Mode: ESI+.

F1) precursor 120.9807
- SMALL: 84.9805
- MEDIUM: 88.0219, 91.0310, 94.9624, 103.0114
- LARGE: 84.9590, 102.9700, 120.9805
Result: Probably not a sample metabolite as such: calcium adduct ion, CaCH5O4+. A better scan would help confirm this. It comes off at 4.3 min.

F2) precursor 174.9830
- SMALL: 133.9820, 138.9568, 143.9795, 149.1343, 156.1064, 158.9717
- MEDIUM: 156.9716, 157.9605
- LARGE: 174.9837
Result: Likely inorganic or metal-containing ion. A better scan would help confirm this. It comes off at 4.3 min.

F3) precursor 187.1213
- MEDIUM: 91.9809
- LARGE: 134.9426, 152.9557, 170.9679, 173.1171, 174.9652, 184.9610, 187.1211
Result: The ion is C10H16N2Na+. This ion alone may not settle the call. Some main peaks are unassigned, so the spectrum may be mixed. It comes off at 4.3 min.

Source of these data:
Organism: Homo sapiens
MS platform: maXis
Preparation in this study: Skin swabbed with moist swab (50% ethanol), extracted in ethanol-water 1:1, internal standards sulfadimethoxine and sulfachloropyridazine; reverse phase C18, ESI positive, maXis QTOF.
Run details: method: C18 reverse phase, ESI positive, maXis; clinical group: healthy; material: facial skin swab; extract: ethanol-water 1:1
Title: Shiseido skin samples
MassIVE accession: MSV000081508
